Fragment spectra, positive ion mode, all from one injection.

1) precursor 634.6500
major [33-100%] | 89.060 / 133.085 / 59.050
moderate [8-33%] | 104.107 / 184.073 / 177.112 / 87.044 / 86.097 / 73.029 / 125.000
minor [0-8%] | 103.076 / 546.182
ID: Small ions: 104.107 C5H14NO+, 89.060 C4H9O2+, 59.050 C3H7O+. Possible markers: 104.107 (choline), 89.060 (polyethylene glycol unit). No formula scored well. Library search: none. RT = 5.4 min

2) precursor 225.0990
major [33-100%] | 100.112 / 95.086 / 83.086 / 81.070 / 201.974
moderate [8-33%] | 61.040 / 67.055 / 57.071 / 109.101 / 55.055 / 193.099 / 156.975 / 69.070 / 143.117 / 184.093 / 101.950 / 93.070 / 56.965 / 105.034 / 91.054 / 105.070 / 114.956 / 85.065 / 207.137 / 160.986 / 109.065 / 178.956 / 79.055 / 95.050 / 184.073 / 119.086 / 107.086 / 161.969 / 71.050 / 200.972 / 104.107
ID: Small ions: 100.112 C6H14N+, 95.086 C7H11+, 83.086 C6H11+. No formula scored well. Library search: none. RT = 5.4 min

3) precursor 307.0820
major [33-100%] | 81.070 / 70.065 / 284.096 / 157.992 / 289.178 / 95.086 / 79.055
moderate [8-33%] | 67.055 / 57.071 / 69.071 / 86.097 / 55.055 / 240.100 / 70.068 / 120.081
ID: Small ions: 95.086 C7H11+, 81.070 C6H9+, 70.065 C4H8N+. Possible markers: 70.065 (proline immonium). No formula scored well. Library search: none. RT = 5.4 min

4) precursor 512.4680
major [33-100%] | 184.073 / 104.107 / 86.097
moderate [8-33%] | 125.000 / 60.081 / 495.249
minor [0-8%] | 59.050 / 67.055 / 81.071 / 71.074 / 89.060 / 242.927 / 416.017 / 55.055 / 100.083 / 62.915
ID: Small ions: 104.107 C5H14NO+, 86.097 C5H12N+, 60.081 C3H10N+. Possible markers: 104.107 (choline). No formula scored well. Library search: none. RT = 5.4 min

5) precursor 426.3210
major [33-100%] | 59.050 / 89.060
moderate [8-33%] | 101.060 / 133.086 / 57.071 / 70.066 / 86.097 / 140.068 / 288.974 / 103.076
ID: Assigned ions: 103.076 C5H11O2+, 101.060 C5H9O2+, 86.097 C5H12N+, 70.066 C4H8N+, 59.050 C3H7O+, 57.071 C4H9+. Ion formula probably C24H44NO5+. Estimated probability 0.70. RT = 5.4 min

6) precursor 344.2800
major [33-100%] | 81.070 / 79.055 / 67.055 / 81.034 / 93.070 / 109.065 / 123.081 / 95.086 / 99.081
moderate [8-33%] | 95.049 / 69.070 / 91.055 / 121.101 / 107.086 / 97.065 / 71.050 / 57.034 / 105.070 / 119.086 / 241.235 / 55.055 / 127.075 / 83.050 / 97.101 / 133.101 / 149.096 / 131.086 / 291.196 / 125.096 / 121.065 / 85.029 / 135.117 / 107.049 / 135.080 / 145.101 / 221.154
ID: Ion formula probably C19H38NO4+. Estimated probability 0.83. RT = 5.4 min

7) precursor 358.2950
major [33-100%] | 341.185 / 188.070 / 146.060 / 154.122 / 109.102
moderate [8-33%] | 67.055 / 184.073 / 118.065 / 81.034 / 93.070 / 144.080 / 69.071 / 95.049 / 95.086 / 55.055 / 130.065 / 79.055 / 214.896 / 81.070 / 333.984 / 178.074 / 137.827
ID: Ion formula C20H40NO4+; adduct and structure open. This scan alone may not settle the call. RT = 5.3 min

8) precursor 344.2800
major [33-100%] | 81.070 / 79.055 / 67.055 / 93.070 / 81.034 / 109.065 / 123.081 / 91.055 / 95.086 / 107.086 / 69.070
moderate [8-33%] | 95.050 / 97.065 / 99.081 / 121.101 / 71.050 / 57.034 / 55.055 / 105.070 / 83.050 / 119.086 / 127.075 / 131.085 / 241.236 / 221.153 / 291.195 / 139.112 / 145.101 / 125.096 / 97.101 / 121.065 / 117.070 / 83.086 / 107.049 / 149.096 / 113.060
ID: Ion formula probably C19H38NO4+. Estimated probability 0.89. RT = 5.4 min

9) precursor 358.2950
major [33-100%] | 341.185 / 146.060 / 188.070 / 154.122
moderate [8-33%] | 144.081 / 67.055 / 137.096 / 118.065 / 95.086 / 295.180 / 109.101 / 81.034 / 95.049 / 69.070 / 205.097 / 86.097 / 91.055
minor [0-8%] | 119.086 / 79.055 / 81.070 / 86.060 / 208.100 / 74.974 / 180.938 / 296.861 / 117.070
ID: Ion formula C20H40NO4+; adduct and structure open. This scan alone may not settle the call. RT = 5.4 min

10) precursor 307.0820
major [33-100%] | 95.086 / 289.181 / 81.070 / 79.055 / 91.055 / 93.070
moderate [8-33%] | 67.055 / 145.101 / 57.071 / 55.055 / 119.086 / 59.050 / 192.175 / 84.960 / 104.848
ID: Ion formula probably C16H11N4O3+. This spectrum alone may not be enough to confirm it. RT = 5.4 min

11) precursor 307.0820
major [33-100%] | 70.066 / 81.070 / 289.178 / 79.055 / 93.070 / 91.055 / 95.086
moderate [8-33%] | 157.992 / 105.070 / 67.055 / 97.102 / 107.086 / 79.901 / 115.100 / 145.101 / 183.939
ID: Ion formula probably C16H11N4O3+. This spectrum alone may not be enough to confirm it. RT = 5.4 min

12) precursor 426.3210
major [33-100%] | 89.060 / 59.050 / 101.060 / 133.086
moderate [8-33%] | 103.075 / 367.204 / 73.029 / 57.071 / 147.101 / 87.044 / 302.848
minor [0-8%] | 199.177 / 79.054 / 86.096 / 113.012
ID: Assigned ions: 147.101 C7H15O3+, 103.075 C5H11O2+, 101.060 C5H9O2+, 73.029 C3H5O2+, 59.050 C3H7O+, 57.071 C4H9+. Ion formula probably C24H44NO5+. Estimated probability 0.70. RT = 5.3 min

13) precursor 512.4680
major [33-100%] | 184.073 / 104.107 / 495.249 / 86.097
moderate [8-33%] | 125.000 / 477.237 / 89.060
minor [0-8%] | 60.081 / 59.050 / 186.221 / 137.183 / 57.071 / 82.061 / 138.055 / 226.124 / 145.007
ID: Small ions: 104.107 C5H14NO+, 89.060 C4H9O2+, 86.097 C5H12N+. Possible markers: 104.107 (choline). No formula scored well. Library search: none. RT = 5.4 min

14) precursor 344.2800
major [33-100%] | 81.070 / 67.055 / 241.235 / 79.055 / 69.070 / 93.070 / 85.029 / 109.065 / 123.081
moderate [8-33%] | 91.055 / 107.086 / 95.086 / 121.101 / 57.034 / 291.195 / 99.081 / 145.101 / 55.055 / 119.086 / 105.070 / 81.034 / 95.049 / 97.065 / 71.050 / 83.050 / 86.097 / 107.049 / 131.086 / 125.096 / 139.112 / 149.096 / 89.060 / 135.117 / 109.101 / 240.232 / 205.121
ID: Fragment formulas: 81.070 C6H9+, 79.055 C6H7+, 67.055 C5H7+. Ion formula probably C19H38NO4+. Estimated probability 0.85. RT = 5.4 min

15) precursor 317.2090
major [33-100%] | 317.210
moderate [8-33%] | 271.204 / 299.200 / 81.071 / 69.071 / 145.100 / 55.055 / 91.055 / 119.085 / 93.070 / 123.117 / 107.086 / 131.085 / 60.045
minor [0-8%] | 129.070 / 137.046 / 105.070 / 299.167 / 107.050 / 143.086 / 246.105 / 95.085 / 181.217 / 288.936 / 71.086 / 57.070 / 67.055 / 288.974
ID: Precursor loses H2O to 299.200, CH2O2 to 271.204. Ion formula probably C20H29O3+. Estimated probability 0.87. RT = 5.4 min

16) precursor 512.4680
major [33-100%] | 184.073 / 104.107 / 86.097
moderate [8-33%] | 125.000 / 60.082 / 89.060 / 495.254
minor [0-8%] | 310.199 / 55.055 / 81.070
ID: Small ions: 104.107 C5H14NO+, 86.097 C5H12N+, 60.082 C3H10N+. Possible markers: 104.107 (choline). No formula scored well. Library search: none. RT = 5.4 min

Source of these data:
Instrument: Q Exactive
Preparation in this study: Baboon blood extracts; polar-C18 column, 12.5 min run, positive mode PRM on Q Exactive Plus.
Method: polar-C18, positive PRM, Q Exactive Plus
Run type: pooled QC
Study: Massive UTEP BB Pos PRM 04192019
